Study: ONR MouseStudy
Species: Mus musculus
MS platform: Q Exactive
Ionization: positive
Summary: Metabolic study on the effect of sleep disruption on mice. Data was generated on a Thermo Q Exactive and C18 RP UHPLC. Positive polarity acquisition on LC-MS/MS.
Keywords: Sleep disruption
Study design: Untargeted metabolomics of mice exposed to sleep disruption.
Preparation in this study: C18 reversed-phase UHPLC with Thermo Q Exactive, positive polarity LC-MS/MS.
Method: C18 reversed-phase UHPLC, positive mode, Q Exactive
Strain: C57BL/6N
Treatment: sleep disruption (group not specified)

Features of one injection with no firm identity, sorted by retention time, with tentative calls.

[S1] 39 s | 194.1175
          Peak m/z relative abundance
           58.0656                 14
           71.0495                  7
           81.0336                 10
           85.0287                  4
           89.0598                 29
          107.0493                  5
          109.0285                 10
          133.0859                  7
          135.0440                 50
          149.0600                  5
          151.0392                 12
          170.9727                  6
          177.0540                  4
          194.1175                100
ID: C11H16NO2+; most likely C11H15NO2 as [M+H]+. No structure assigned.
Annotated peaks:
  194.1175: C11H16NO2+ precursor
  149.0600: C9H9O2+
  135.0440: C8H7O2+
  109.0285: C6H5O2+
  107.0493: C7H7O+
  85.0287: C4H5O2+
  81.0336: C5H5O+
  71.0495: C4H7O+
  58.0656: C3H8N+
Ranked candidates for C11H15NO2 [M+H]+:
  4-[2-(methylamino)propyl]benzoic acid, CNC(C)Cc1ccc(C(=O)O)cc1 14%
  not listed 86%

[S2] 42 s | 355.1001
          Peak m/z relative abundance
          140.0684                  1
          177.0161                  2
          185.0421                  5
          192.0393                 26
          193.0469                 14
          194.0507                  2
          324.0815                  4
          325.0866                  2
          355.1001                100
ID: Tentatively Leonuriside A, COc1cc(O)cc(OC)c1OC1OC(CO)C(O)C(O)C1O or a related isomer (C14H20O9, [M+Na]+). Class: Organooxygen compounds.
Annotated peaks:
  355.1001: C14H20NaO9+ precursor
  324.0815: C13H17NaO8+•
  193.0469: C8H10NaO4+
  192.0393: C8H9NaO4+•
  185.0421: C6H10NaO5+
  177.0161: C7H6NaO4+
Ranked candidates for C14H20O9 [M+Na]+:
  Leonuriside A, COc1cc(O)cc(OC)c1OC1OC(CO)C(O)C(O)C1O 32%
  Koaburaside, COc1cc(OC2OC(CO)C(O)C(O)C2O)cc(OC)c1O 16%
  not listed 52%

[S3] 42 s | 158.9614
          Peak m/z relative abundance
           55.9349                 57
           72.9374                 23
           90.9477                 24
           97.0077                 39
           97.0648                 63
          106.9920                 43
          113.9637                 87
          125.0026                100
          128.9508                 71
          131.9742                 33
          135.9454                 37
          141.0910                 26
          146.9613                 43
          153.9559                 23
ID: Likely iron adduct ion: FeC3H5NO3+.

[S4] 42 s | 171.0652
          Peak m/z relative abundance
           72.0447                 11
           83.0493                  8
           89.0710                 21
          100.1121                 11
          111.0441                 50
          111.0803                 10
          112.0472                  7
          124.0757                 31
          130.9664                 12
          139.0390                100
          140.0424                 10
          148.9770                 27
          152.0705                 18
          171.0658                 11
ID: C8H11O4+; most likely C8H10O4 as [M+H]+. No structure assigned. This scan alone may not settle the call.
Annotated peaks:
  171.0658: C8H11O4+ precursor
  139.0390: C7H7O3+
  111.0441: C6H7O2+
  83.0493: C5H7O+

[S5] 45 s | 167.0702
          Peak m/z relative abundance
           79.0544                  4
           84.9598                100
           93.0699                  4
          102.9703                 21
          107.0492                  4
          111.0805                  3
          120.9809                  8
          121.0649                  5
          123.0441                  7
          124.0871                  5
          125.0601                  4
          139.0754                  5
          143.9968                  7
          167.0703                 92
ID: C9H11O3+; most likely C9H10O3 as [M+H]+. No structure assigned. Some main peaks are unassigned, so the spectrum may be mixed.

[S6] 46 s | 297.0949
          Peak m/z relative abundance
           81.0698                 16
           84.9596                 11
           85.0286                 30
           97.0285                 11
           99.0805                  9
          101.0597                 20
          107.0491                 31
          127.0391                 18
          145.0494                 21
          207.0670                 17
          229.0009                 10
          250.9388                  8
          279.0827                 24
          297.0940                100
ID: Best ion formula, uncertain: C12H18NaO7+. This spectrum alone may not be enough to confirm it.
Annotated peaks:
  297.0940: C12H18NaO7+ precursor
  279.0827: C12H16NaO6+
  145.0494: C6H9O4+
  127.0391: C6H7O3+
  107.0491: C7H7O+
  101.0597: C5H9O2+
  99.0805: C6H11O+
  97.0285: C5H5O2+
  85.0286: C4H5O2+
  81.0698: C6H9+

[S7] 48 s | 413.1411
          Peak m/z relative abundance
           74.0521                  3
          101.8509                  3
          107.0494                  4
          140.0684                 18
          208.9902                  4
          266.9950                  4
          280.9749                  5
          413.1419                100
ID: Best ion formula, uncertain: C17H26NaO10+. Another ion of the same compound would help confirm this.

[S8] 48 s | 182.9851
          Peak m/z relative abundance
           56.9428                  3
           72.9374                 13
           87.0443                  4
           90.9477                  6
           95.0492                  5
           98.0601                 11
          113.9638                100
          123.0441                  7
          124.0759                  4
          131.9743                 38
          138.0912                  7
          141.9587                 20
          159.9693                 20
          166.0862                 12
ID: Likely inorganic or metal-containing ion.

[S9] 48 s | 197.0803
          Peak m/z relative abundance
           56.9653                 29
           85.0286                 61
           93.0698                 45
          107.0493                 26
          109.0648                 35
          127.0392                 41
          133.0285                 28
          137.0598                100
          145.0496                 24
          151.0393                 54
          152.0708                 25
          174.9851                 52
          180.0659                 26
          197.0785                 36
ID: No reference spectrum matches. No confident formula. Mass differences fit C2H6O to 151.0393, C2H4O2 to 137.0598. Small ions: 152.0708 C8H10NO2+, 127.0392 C6H7O3+, 109.0648 C7H9O+, 107.0493 C7H7O+, 93.0698 C7H9+, 85.0286 C4H5O2+.

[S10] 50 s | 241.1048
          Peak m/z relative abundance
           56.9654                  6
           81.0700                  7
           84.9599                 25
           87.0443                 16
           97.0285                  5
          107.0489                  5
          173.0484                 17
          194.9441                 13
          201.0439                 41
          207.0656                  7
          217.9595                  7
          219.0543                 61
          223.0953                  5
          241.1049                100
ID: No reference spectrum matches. No confident formula. Small ions: 87.0443 C4H7O2+, 81.0700 C6H9+.

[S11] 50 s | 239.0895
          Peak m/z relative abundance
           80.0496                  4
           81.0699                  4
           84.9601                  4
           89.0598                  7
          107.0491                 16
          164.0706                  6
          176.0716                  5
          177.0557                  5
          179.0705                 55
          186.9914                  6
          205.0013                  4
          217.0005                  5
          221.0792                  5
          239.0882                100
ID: Best ion formula, uncertain: C10H16NaO5+. This scan alone may not settle the call.
Annotated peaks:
  239.0882: C10H16NaO5+ precursor
  221.0792: C10H14NaO4+
  179.0705: C10H11O3+
  107.0491: C7H7O+
  89.0598: C4H9O2+
  81.0699: C6H9+

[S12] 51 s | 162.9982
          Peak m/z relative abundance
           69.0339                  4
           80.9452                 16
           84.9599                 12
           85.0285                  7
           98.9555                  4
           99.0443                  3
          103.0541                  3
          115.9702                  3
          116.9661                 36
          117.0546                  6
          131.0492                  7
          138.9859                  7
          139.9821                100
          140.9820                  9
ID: Likely inorganic or metal-containing ion.

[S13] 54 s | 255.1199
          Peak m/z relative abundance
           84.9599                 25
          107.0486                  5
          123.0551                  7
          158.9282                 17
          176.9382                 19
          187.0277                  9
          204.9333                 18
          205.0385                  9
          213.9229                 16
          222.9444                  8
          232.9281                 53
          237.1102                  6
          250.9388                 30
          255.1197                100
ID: Likely inorganic or metal-containing ion.

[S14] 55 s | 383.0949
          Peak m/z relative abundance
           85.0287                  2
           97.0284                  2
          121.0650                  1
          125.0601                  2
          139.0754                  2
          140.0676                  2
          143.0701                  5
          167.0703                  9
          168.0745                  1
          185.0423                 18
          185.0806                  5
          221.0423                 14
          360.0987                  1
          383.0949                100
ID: C15H20NaO10+; most likely C15H20O10 as [M+Na]+. No structure assigned.
Annotated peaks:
  383.0949: C15H20NaO10+ precursor
  221.0423: C9H10NaO5+
  185.0806: C9H13O4+
  185.0423: C6H10NaO5+
  167.0703: C9H11O3+
  143.0701: C7H11O3+
  139.0754: C8H11O2+
  125.0601: C7H9O2+
  121.0650: C8H9O+
  97.0284: C5H5O2+
  85.0287: C4H5O2+

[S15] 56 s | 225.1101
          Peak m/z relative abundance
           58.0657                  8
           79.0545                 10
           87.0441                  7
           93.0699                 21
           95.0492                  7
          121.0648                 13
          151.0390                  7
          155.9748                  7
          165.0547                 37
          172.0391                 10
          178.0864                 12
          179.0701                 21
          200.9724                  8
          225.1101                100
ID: Best ion formula, uncertain: C10H18NaO4+. This scan alone may not settle the call.

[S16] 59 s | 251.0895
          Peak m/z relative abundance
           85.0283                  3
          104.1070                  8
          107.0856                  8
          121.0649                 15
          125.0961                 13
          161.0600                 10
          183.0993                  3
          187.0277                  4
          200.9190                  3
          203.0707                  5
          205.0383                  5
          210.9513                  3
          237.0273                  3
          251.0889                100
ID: C11H16NaO5+; most likely C11H16O5 as [M+Na]+. No structure assigned. Another ion of the same compound would help confirm this.
Annotated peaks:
  251.0889: C11H16NaO5+ precursor
  161.0600: C10H9O2+
  125.0961: C8H13O+
  121.0649: C8H9O+
  107.0856: C8H11+
  85.0283: C4H5O2+

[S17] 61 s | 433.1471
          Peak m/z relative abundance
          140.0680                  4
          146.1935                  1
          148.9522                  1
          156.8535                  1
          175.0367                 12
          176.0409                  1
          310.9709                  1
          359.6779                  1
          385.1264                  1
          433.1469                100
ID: C20H26NaO9+; most likely C20H26O9 as [M+Na]+. No structure assigned. Another ion of the same compound would help confirm this.
Annotated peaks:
  433.1469: C20H26NaO9+ precursor
  385.1264: C19H22NaO7+
  175.0367: C8H8NaO3+

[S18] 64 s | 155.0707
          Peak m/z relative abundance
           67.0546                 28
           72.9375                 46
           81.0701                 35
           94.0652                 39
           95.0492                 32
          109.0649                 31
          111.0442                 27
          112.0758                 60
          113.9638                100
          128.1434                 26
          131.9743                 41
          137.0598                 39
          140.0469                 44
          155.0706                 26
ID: C8H11O3+; most likely C8H10O3 as [M+H]+. No structure assigned. Some main peaks are unassigned, so the spectrum may be mixed.

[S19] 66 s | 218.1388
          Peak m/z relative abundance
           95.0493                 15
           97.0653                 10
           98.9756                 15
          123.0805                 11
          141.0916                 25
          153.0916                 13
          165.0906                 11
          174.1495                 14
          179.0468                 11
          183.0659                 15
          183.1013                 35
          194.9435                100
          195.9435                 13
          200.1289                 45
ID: The ion is C10H20NO4+.
Annotated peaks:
  200.1289: C10H18NO3+
  183.1013: C10H15O3+
  174.1495: C9H20NO2+
  165.0906: C10H13O2+
  153.0916: C9H13O2+
  141.0916: C8H13O2+
  123.0805: C8H11O+
  97.0653: C6H9O+
  95.0493: C6H7O+

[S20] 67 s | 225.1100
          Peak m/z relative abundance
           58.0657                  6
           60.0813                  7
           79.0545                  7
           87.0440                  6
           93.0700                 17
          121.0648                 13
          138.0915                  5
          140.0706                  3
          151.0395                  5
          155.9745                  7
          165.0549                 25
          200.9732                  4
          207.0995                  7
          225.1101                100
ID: Best ion formula, uncertain: C10H18NaO4+. This scan alone may not settle the call.

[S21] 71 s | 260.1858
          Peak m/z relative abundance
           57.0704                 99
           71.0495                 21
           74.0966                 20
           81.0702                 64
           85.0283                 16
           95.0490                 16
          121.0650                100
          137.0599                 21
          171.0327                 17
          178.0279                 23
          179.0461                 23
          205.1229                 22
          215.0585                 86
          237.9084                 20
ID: Best ion formula, uncertain: C13H26NO4+.
Annotated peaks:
  137.0599: C8H9O2+
  121.0650: C8H9O+
  95.0490: C6H7O+
  85.0283: C4H5O2+
  81.0702: C6H9+
  71.0495: C4H7O+
  57.0704: C4H9+

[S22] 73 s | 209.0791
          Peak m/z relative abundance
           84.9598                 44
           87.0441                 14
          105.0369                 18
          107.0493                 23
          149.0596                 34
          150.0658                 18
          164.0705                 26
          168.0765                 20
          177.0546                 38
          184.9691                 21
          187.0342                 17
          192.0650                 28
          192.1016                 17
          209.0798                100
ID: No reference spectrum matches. No confident formula. Small ions: 168.0765 C7H10N3O2+, 107.0493 C7H7O+, 87.0441 C4H7O2+.

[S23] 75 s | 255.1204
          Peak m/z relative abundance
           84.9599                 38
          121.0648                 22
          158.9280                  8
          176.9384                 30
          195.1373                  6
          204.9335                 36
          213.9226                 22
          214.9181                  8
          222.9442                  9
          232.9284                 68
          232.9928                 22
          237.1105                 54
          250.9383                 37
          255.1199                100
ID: Likely inorganic or metal-containing ion.

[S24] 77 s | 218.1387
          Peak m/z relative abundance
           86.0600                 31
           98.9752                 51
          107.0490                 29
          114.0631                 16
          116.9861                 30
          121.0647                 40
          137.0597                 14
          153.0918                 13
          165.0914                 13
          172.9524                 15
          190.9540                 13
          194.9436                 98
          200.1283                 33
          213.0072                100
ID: Best ion formula, uncertain: C10H20NO4+. Some main peaks are unassigned, so the spectrum may be mixed.

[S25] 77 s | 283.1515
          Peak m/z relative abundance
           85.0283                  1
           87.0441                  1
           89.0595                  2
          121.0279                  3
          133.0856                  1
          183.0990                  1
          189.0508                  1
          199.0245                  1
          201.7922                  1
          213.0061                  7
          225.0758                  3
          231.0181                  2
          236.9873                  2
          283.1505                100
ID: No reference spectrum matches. No confident formula. Small ions: 89.0595 C4H9O2+, 87.0441 C4H7O2+, 85.0283 C4H5O2+.

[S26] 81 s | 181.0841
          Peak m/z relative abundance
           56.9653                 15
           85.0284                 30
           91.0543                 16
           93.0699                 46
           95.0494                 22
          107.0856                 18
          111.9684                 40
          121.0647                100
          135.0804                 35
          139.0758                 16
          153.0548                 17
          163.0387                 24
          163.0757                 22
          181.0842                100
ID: Best ion formula, uncertain: C8H14NaO3+. This scan alone may not settle the call.
Annotated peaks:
  181.0842: C8H14NaO3+ precursor
  139.0758: C8H11O2+
  121.0647: C8H9O+
  107.0856: C8H11+
  95.0494: C6H7O+
  93.0699: C7H9+
  91.0543: C7H7+
  85.0284: C4H5O2+

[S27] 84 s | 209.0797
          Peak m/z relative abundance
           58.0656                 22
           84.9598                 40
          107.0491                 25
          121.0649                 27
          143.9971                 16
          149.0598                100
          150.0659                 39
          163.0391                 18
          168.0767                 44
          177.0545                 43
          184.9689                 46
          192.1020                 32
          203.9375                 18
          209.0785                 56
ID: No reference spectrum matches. No confident formula. Mass differences fit CH4O to 177.0545, C2H6O to 163.0391, C2H4O2 to 149.0598. Small ions: 168.0767 C7H10N3O2+, 121.0649 C8H9O+, 107.0491 C7H7O+, 58.0656 C3H8N+.

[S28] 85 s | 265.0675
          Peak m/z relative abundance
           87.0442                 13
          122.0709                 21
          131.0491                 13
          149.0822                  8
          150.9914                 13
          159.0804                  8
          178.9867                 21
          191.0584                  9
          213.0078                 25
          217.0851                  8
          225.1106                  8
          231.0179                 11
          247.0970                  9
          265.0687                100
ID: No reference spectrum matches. No confident formula. Small ions: 122.0709 C6H8N3+, 87.0442 C4H7O2+.

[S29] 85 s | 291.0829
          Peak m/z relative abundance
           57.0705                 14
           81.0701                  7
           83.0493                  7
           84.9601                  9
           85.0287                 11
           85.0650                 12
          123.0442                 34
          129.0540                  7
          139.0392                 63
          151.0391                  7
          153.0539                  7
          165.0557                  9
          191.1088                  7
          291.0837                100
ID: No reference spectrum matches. Ranked ion formulas (unconfirmed): C10H15N2O8+ 0.23. Small ions: 139.0392 C7H7O3+, 123.0442 C7H7O2+, 85.0650 C5H9O+, 85.0287 C4H5O2+, 83.0493 C5H7O+, 81.0701 C6H9+, 57.0705 C4H9+.
